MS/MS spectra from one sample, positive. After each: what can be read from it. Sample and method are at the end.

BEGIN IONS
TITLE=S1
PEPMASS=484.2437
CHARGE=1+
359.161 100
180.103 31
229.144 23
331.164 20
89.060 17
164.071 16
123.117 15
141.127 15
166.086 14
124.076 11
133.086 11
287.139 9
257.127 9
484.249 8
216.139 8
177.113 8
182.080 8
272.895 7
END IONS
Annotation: Tentative composition C26H34N3O6+. Estimated probability 0.58. tR 3.7 min.
Peak formulas, by exact mass: 123.117 = C9H15+ | 124.076 = C7H10NO+ | 141.127 = C9H17O+ | 164.071 = C9H10NO2+ | 166.086 = C9H12NO2+ | 180.103 = C10H14NO2+ | 216.139 = C14H18NO+ | 229.144 = C12H21O4+ | 287.139 = C16H19N2O3+ | 359.161 = C19H23N2O5+ | 484.249 = precursor

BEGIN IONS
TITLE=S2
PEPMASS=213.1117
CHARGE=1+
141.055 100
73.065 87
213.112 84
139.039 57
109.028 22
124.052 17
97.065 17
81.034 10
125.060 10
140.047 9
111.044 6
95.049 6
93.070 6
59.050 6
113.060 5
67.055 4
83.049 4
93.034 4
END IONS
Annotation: Ion C11H17O4+, likely [M+H]+ of C11H16O4; structure open. Estimated probability 0.84. tR 5.4 min.
Peak formulas, by exact mass: 59.050 = C3H7O+ | 67.055 = C5H7+ | 73.065 = C4H9O+ | 81.034 = C5H5O+ | 83.049 = C5H7O+ | 93.070 = C7H9+ | 95.049 = C6H7O+ | 97.065 = C6H9O+ | 109.028 = C6H5O2+ | 111.044 = C6H7O2+ | 113.060 = C6H9O2+ | 124.052 = C7H8O2+• | 125.060 = C7H9O2+ (loss of C4H8O2) | 139.039 = C7H7O3+ (loss of C4H10O) | 141.055 = C7H9O3+ (loss of C4H8O) | 213.112 = precursor

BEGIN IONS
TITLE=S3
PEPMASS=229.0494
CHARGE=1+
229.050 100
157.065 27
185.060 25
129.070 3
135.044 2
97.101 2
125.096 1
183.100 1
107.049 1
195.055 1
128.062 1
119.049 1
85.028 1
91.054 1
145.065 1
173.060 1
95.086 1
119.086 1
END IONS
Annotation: [M+H]+ of C13H8O4; best candidate, uncertain: Urolithin, O=c1oc2cc(O)ccc2c2ccc(O)cc12. Estimated probability 0.57. tR 3.3 min.
Ranked candidates for C13H8O4 [M+H]+: Urolithin, O=c1oc2cc(O)ccc2c2ccc(O)cc12, p=0.57 | not listed, p=0.43
Peak formulas, by exact mass: 129.070 = C10H9+ (loss of C3O4) | 157.065 = C11H9O+ (loss of C2O3) | 185.060 = C12H9O2+ (loss of CO2) | 229.050 = precursor

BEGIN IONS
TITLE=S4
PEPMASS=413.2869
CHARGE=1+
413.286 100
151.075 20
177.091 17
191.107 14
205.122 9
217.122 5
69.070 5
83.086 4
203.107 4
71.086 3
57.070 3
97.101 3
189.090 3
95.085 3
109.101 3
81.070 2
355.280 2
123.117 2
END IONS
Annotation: Small ions: 151.075 C9H11O2+, 123.117 C9H15+, 109.101 C8H13+, 97.101 C7H13+, 95.085 C7H11+, 83.086 C6H11+, 81.070 C6H9+, 71.086 C5H11+, 69.070 C5H9+, 57.070 C4H9+. Candidate ion formulas, none certain: C21H42NaO6+ (90% of fragment height). tR 6.0 min.

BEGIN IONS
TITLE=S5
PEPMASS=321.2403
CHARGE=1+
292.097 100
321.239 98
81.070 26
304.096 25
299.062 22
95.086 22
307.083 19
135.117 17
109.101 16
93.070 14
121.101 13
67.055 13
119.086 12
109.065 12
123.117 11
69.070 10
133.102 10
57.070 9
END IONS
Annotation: Ion C18H34NaO3+, likely [M+Na]+ of C18H34O3; structure open. This ion alone may not settle the call. Estimated probability 0.78. tR 6.2 min.
Peak formulas, by exact mass: 57.070 = C4H9+ | 67.055 = C5H7+ | 69.070 = C5H9+ | 81.070 = C6H9+ | 93.070 = C7H9+ | 95.086 = C7H11+ | 109.065 = C7H9O+ | 109.101 = C8H13+ | 119.086 = C9H11+ | 121.101 = C9H13+ | 123.117 = C9H15+ | 133.102 = C10H13+ | 135.117 = C10H15+ | 321.239 = precursor

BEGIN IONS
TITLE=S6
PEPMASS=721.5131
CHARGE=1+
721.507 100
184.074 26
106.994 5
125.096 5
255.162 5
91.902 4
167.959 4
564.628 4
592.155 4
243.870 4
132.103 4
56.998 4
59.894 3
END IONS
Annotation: Small ions: 125.096 C8H13O+, 56.998 C2HO2+. tR 5.9 min.

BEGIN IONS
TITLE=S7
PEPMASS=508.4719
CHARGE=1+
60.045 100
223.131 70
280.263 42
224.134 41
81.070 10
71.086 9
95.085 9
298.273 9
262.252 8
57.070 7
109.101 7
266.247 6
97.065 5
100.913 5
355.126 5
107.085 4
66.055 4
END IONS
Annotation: Small ions: 109.101 C8H13+, 95.085 C7H11+, 81.070 C6H9+, 71.086 C5H11+, 60.045 C2H6NO+. tR 7.3 min.

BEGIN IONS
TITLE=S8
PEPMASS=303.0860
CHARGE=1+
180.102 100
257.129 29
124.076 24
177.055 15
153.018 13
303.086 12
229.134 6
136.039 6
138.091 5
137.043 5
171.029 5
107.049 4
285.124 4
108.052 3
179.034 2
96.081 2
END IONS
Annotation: Small ions: 138.091 C8H12NO+, 124.076 C7H10NO+. tR 3.0 min.

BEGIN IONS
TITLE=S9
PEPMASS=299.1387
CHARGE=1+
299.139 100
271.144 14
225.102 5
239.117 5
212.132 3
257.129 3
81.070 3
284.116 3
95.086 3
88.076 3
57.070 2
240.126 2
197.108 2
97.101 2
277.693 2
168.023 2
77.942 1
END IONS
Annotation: Tentative composition C17H19N2O3+. The call may need more than this one scan. Estimated probability 0.66. tR 7.1 min.
Peak formulas, by exact mass: 57.070 = C4H9+ | 81.070 = C6H9+ | 88.076 = C4H10NO+ | 95.086 = C7H11+ | 97.101 = C7H13+ | 197.108 = C13H13N2+ | 225.102 = C14H13N2O+ (loss of C3H6O2) | 240.126 = C15H16N2O+• | 257.129 = C15H17N2O2+ (loss of C2H2O) | 271.144 = C16H19N2O2+ (loss of CO) | 284.116 = C16H16N2O3+• | 299.139 = precursor

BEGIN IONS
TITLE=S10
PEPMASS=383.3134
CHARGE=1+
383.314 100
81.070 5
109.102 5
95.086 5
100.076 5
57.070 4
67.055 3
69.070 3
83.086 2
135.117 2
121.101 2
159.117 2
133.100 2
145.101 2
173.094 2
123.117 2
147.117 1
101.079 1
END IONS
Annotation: Tentatively 2-[2-(2-pentadecoxyethoxy)ethoxy]ethanol, CCCCCCCCCCCCCCCOCCOCCOCCO or a related isomer (C21H44O4, [M+Na]+). Class: Organooxygen compounds. This ion alone may not settle the call. Estimated probability 0.59. tR 6.3 min.
Peak formulas, by exact mass: 57.070 = C4H9+ | 67.055 = C5H7+ | 69.070 = C5H9+ | 81.070 = C6H9+ | 83.086 = C6H11+ | 95.086 = C7H11+ | 109.102 = C8H13+ | 121.101 = C9H13+ | 123.117 = C9H15+ | 133.100 = C10H13+ | 135.117 = C10H15+ | 147.117 = C11H15+ | 383.314 = precursor

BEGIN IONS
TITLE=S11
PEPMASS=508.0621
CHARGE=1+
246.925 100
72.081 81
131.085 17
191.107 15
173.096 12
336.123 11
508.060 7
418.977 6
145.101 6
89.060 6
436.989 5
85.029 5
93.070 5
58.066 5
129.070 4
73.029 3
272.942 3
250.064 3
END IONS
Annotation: Small ions: 145.101 C11H13+, 131.085 C10H11+, 89.060 C4H9O2+, 72.081 C4H10N+. tR 3.7 min.

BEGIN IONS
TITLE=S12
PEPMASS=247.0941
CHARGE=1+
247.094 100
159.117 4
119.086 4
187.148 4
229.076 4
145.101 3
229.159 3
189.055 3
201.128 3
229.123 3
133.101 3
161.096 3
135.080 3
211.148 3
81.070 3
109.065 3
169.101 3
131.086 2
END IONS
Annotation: Tentative composition C12H16NaO4+. The call may need more than this one scan. Estimated probability 0.55. tR 3.5 min.
Peak formulas, by exact mass: 81.070 = C6H9+ | 109.065 = C7H9O+ | 119.086 = C9H11+ | 131.086 = C10H11+ | 133.101 = C10H13+ | 135.080 = C9H11O+ | 145.101 = C11H13+ | 161.096 = C11H13O+ (loss of CH3NaO3) | 247.094 = precursor

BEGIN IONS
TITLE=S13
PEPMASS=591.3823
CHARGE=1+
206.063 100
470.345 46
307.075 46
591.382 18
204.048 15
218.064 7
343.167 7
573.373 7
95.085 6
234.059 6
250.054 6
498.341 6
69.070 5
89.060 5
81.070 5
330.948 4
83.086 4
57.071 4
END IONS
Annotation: Small ions: 95.085 C7H11+, 69.070 C5H9+. tR 7.0 min.

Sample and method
Sample origin: Homo sapiens
Mass spectrometer: Q Exactive
Time: day 21
Material: feces swab
Clinical group: Staphylococcus aureus device infection
Extract: ethanol-water (9:1)
Method: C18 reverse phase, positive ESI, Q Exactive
Treatment: bacteriophage therapy with antibiotics
Data set: Bacteriophage
